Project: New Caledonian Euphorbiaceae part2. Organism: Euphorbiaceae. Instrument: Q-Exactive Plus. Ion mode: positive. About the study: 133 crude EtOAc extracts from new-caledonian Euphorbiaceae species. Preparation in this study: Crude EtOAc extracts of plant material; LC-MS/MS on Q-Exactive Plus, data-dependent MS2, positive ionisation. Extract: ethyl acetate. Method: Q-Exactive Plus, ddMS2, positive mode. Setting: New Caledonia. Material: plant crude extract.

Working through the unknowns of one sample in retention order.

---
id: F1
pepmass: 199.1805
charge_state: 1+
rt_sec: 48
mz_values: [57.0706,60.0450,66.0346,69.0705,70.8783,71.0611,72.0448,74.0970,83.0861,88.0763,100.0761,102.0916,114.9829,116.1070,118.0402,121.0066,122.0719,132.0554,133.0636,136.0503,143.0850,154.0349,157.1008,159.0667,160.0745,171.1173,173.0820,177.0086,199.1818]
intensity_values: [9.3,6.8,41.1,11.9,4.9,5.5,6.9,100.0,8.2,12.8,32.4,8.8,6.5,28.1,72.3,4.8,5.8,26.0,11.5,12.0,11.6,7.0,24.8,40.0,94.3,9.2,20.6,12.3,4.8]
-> Fragments with one fitting formula: 116.1070 C6H14NO+, 102.0916 C5H12NO+, 100.0761 C5H10NO+, 88.0763 C4H10NO+, 83.0861 C6H11+, 74.0970 C4H12N+, 72.0448 C3H6NO+, 71.0611 C3H7N2+, 69.0705 C5H9+, 60.0450 C2H6NO+, 57.0706 C4H9+.

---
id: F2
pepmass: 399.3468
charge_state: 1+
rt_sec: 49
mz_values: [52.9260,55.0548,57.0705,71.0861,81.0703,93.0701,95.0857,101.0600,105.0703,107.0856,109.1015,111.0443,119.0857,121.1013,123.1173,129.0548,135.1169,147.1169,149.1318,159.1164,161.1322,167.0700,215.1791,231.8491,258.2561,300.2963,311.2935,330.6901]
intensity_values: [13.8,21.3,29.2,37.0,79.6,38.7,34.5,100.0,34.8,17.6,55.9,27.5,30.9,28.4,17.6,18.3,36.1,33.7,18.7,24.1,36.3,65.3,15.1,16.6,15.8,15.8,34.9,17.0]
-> Fragments with one fitting formula: 161.1322 C12H17+, 159.1164 C12H15+, 147.1169 C11H15+, 129.0548 C6H9O3+, 119.0857 C9H11+, 111.0443 C6H7O2+, 109.1015 C8H13+, 107.0856 C8H11+, 105.0703 C8H9+, 101.0600 C5H9O2+, 95.0857 C7H11+, 93.0701 C7H9+, 81.0703 C6H9+, 71.0861 C5H11+, 57.0705 C4H9+, 55.0548 C4H7+.

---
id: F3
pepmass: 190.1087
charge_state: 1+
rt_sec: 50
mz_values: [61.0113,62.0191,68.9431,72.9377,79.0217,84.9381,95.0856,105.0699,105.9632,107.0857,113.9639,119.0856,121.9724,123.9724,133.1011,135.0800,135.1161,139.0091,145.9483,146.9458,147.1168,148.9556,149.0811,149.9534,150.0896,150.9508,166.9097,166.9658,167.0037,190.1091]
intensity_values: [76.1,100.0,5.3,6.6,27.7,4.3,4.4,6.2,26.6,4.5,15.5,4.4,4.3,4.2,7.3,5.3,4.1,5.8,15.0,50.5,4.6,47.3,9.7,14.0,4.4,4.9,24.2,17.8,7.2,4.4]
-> No annotation.

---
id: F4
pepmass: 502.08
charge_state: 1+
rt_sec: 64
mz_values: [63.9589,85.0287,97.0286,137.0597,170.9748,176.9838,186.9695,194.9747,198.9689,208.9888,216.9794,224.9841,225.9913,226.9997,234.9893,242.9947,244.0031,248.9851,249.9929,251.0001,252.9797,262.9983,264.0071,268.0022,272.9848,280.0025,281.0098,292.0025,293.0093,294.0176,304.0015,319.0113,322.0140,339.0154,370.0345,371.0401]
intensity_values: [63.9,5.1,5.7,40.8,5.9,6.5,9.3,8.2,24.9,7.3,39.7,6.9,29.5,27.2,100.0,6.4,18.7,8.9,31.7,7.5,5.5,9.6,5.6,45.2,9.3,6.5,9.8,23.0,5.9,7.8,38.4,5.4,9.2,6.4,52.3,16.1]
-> Fragments with one fitting formula: 97.0286 C5H5O2+, 85.0287 C4H5O2+.

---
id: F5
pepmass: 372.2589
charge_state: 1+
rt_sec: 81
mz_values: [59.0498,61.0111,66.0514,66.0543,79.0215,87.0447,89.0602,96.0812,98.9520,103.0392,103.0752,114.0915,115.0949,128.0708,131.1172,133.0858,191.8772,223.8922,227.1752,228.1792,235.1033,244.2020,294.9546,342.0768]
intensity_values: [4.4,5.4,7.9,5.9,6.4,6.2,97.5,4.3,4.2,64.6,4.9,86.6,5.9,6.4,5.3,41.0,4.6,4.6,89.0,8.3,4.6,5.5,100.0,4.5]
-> Fragments with one fitting formula: 128.0708 C6H10NO2+, 114.0915 C6H12NO+, 103.0392 C4H7O3+, 89.0602 C4H9O2+, 87.0447 C4H7O2+. Often a marker: 89.0602 (polyethylene glycol unit); isomers are possible.

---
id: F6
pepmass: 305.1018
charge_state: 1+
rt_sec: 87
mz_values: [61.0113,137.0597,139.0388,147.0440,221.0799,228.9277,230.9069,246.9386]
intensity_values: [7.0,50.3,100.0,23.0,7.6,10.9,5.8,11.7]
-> Not annotated.

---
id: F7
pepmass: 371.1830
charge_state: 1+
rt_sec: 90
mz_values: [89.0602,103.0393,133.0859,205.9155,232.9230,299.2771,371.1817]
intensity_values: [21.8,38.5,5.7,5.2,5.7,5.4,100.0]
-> Fragments with one fitting formula: 103.0393 C4H7O3+, 89.0602 C4H9O2+. Often a marker: 89.0602 (polyethylene glycol unit); isomers are possible.

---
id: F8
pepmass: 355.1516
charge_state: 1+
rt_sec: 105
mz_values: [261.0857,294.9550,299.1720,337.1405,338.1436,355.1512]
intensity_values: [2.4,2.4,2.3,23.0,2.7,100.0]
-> No annotation.

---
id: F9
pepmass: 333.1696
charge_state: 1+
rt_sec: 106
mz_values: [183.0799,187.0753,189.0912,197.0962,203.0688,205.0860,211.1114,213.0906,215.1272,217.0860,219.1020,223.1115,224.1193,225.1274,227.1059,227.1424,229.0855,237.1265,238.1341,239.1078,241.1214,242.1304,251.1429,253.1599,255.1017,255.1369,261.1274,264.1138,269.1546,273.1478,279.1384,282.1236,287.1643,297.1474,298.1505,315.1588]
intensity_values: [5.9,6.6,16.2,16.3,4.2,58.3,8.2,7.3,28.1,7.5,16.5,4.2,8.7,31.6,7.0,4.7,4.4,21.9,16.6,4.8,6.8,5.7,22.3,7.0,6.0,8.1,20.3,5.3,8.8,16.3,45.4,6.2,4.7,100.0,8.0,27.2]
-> Unknown.

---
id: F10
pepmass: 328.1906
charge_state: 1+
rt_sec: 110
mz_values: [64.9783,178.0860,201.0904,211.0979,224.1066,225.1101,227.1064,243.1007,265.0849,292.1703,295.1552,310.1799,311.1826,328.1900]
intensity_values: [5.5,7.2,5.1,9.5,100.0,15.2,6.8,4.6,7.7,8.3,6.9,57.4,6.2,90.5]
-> No confident match or formula.

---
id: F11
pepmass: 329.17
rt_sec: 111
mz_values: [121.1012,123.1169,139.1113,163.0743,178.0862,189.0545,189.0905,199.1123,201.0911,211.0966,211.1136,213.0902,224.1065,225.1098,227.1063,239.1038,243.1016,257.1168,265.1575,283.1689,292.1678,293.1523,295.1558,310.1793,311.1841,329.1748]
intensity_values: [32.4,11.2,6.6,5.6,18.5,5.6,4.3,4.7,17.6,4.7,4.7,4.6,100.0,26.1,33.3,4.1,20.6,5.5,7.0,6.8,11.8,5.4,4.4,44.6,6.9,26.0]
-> Unassigned.

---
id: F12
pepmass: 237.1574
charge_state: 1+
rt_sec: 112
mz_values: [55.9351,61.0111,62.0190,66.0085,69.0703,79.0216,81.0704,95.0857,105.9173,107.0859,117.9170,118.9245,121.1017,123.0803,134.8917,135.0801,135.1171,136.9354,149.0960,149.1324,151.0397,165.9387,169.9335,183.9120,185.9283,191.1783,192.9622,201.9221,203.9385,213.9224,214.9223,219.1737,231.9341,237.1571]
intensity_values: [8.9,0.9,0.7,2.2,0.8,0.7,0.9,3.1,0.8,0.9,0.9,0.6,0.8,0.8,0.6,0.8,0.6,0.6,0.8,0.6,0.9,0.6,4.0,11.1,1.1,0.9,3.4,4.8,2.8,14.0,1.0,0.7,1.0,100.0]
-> Likely inorganic or metal-containing ion. A better scan would help confirm this.

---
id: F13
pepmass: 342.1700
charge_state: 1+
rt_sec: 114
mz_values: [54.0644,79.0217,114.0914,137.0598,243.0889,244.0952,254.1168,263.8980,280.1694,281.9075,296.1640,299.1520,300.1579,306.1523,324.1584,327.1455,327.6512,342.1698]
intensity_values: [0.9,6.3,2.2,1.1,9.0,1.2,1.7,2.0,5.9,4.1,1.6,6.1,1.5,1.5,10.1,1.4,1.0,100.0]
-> Fragments with one fitting formula: 114.0914 C6H12NO+.

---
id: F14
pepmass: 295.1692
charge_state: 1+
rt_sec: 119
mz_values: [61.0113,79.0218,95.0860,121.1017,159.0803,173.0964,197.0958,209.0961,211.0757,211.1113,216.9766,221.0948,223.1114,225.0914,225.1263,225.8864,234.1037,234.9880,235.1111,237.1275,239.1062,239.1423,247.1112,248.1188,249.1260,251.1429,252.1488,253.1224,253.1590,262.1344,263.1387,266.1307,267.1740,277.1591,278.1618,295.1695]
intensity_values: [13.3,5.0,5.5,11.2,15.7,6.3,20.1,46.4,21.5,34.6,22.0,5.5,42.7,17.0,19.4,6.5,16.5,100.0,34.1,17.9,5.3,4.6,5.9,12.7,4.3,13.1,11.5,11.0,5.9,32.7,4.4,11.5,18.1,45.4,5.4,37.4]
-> Fragments with one fitting formula: 95.0860 C7H11+.

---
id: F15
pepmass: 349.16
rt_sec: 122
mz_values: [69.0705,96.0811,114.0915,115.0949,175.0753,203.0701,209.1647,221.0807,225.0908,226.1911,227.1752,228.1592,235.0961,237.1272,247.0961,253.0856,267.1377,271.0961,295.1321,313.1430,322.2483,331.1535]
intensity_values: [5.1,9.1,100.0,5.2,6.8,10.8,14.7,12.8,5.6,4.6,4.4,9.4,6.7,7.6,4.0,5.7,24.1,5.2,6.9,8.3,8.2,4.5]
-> Fragments with one fitting formula: 114.0915 C6H12NO+, 96.0811 C6H10N+, 69.0705 C5H9+.
